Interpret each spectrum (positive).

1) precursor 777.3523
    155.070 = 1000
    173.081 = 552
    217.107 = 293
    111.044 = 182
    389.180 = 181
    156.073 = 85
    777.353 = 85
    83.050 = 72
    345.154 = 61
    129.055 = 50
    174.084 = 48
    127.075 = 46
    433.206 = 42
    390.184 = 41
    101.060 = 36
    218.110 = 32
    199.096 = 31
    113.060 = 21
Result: C36H57O18+; most likely C18H28O9 as [2M+H]+. No structure assigned. Another ion of the same compound would help confirm this. RT = 330 s.
Peaks: 83.050 C5H7O+; 111.044 C6H7O2+; 127.075 C7H11O2+; 129.055 C6H9O3+; 173.081 C8H13O4+; 217.107 C10H17O5+; 345.154 C16H25O8+; 389.180 C18H29O9+; 433.206 C20H33O10+; 777.353 precursor

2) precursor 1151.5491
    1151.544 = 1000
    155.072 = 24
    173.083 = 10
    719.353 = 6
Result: Ion formula C52H88NaO26+; adduct and structure open. Another ion of the same compound would help confirm this. RT = 330 s

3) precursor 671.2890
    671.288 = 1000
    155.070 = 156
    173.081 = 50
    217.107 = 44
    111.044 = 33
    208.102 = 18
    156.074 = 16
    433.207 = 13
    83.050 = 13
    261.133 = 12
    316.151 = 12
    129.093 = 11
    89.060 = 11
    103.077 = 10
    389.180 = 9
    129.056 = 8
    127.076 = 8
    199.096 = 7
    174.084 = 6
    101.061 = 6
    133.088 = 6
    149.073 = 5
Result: C30H48NaO15+; most likely C30H48O15 as [M+Na]+. No structure assigned. Another ion of the same compound would help confirm this. RT = 333 s.
Peaks: 83.050 C5H7O+; 89.060 C4H9O2+; 103.077 C5H11O2+; 111.044 C6H7O2+; 127.076 C7H11O2+; 129.056 C6H9O3+; 129.093 C7H13O2+; 173.081 C8H13O4+; 671.288 precursor

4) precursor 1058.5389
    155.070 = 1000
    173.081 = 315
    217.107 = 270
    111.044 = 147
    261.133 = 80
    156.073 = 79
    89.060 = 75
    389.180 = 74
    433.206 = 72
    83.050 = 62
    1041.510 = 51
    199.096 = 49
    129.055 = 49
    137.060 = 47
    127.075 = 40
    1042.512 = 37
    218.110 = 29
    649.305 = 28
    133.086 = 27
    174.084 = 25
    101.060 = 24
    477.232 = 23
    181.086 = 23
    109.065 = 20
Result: Best ion formula, uncertain: C48H84NO24+. RT = 331 s.
Peaks: 83.050 C5H7O+; 89.060 C4H9O2+; 111.044 C6H7O2+; 127.075 C7H11O2+; 129.055 C6H9O3+; 137.060 C8H9O2+; 173.081 C8H13O4+; 199.096 C10H15O4+; 217.107 C10H17O5+; 261.133 C12H21O6+; 389.180 C18H29O9+; 1041.510 C48H81O24+ (NH3 lost)

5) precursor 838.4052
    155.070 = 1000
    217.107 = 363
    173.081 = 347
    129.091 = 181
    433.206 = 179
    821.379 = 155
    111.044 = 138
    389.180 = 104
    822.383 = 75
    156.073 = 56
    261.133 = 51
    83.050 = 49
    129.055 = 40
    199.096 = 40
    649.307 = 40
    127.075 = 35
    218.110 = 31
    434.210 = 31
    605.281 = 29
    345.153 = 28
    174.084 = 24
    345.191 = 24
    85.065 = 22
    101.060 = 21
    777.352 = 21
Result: C38H64NO19+; most likely C38H60O19 as [M+NH4]+. No structure assigned. RT = 336 s.
Peaks: 83.050 C5H7O+; 111.044 C6H7O2+; 129.055 C6H9O3+; 129.091 C7H13O2+; 173.081 C8H13O4+; 199.096 C10H15O4+; 217.107 C10H17O5+; 261.133 C12H21O6+; 389.180 C18H29O9+; 821.379 C38H61O19+ (NH3 lost)

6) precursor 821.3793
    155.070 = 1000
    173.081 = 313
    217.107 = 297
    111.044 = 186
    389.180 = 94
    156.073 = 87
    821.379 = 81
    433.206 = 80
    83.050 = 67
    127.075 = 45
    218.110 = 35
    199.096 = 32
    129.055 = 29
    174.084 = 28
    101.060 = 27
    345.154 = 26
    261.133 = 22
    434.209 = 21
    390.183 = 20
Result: Best ion formula, uncertain: C38H61O19+. RT = 329 s.
Peaks: 83.050 C5H7O+; 111.044 C6H7O2+; 127.075 C7H11O2+; 173.081 C8H13O4+; 217.107 C10H17O5+; 389.180 C18H29O9+; 821.379 precursor
Chance of each structure for C38H60O19 [M+H]+: O=C1CCCCC(=O)OCCOCCOC(=O)CCCCC(=O)OCCOC(=O)CCCCC(=O)OCCOCCOC(=O)CCCCC(=O)OCCOCCO1 (in silico) 18%; something else 82%

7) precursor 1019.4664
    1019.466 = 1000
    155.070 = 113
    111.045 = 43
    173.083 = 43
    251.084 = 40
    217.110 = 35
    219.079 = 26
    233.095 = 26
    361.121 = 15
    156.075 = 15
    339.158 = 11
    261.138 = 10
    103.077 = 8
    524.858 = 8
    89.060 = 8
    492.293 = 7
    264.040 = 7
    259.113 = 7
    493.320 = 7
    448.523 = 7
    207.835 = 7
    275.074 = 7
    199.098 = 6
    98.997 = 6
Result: By mass alone: 111.045 C6H7O2+, 103.077 C5H11O2+, 89.060 C4H9O2+. RT = 333 s

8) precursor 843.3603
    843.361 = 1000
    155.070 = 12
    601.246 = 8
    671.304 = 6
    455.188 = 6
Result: C38H60NaO19+; most likely C38H60O19 as [M+Na]+. No structure assigned. Another ion of the same compound would help confirm this. RT = 330 s.
Peaks: 671.304 C36H47O12+ (C2H13NaO7 lost); 843.361 precursor

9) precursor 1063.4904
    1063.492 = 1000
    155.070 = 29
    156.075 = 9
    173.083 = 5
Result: Best ion formula, uncertain: C48H80NaO24+. Another ion of the same compound would help confirm this. RT = 331 s.
Peaks: 173.083 C8H13O4+; 1063.492 precursor

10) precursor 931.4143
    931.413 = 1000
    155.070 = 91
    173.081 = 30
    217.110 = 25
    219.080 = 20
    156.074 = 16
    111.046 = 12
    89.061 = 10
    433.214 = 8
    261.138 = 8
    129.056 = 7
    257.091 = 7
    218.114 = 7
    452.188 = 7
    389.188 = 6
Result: By mass alone: 111.046 C6H7O2+, 89.061 C4H9O2+. RT = 334 s

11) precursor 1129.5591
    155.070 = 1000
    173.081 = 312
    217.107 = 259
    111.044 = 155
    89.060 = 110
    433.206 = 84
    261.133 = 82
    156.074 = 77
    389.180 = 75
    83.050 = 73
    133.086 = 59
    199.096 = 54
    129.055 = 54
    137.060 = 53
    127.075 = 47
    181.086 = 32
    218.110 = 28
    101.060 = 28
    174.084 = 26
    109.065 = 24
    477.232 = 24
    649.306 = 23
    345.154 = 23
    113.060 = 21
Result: C52H89O26+; most likely C26H44O13 as [2M+H]+. No structure assigned. Class: Carboxylic acids and derivatives. Another ion of the same compound would help confirm this. RT = 330 s.
Peaks: 83.050 C5H7O+; 89.060 C4H9O2+; 111.044 C6H7O2+; 127.075 C7H11O2+; 129.055 C6H9O3+; 137.060 C8H9O2+; 173.081 C8H13O4+; 199.096 C10H15O4+; 217.107 C10H17O5+; 261.133 C12H21O6+; 389.180 C18H29O9+

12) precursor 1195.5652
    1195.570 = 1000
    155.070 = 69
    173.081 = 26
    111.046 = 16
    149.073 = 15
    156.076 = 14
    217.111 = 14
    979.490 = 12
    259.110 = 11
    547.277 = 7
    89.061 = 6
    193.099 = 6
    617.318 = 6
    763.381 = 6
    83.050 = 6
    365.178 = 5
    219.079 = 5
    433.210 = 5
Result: By mass alone: 111.046 C6H7O2+, 89.061 C4H9O2+. RT = 329 s

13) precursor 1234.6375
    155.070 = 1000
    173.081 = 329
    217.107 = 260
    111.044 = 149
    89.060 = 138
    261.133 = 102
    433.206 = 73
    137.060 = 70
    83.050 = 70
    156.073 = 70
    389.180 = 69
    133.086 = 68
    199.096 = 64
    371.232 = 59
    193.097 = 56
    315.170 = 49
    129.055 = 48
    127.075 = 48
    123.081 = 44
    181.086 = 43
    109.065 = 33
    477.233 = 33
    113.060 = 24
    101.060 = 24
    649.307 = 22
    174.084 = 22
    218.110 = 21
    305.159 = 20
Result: Best ion formula, uncertain: C56H100NO28+. Another ion of the same compound would help confirm this. RT = 329 s.
Peaks: 83.050 C5H7O+; 89.060 C4H9O2+; 111.044 C6H7O2+; 123.081 C8H11O+; 127.075 C7H11O2+; 129.055 C6H9O3+; 137.060 C8H9O2+; 173.081 C8H13O4+; 181.086 C10H13O3+; 199.096 C10H15O4+; 217.107 C10H17O5+; 261.133 C12H21O6+; 389.180 C18H29O9+

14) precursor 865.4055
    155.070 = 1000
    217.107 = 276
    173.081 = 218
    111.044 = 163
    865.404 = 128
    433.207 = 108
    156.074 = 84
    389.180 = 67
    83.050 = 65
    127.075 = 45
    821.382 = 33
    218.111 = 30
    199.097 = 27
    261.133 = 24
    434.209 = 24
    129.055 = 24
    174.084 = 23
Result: C40H65O20+; most likely C40H64O20 as [M+H]+. No structure assigned. RT = 334 s.
Peaks: 83.050 C5H7O+; 111.044 C6H7O2+; 127.075 C7H11O2+; 173.081 C8H13O4+; 217.107 C10H17O5+; 389.180 C18H29O9+; 433.207 C20H33O10+; 865.404 precursor
Chance of each structure for C40H64O20 [M+H]+: O=C1CCCCC(=O)OCCOCCOC(=O)CCCCC(=O)OCCOCCOC(=O)CCCCC(=O)OCCOCCOC(=O)CCCCC(=O)OCCOCCO1 (in silico) 20%; something else 80%

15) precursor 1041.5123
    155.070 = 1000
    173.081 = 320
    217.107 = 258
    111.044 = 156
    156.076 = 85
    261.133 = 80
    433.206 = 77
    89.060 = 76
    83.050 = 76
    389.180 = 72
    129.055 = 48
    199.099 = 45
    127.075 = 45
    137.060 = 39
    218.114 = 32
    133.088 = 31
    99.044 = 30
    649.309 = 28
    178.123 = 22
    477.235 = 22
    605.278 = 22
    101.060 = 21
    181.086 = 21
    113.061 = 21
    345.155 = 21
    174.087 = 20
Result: Best ion formula, uncertain: C48H81O24+. Another ion of the same compound would help confirm this. RT = 332 s.
Peaks: 83.050 C5H7O+; 89.060 C4H9O2+; 111.044 C6H7O2+; 127.075 C7H11O2+; 129.055 C6H9O3+; 173.081 C8H13O4+; 217.107 C10H17O5+; 261.133 C12H21O6+; 389.180 C18H29O9+

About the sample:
Sample origin: Homo sapiens
MS platform: Q Exactive
Study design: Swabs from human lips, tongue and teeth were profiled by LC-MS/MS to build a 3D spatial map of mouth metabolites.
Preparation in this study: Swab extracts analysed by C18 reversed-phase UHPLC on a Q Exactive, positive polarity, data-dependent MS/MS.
Method: C18 RP-UHPLC, Q Exactive, positive mode
Material: mouth swab
Title: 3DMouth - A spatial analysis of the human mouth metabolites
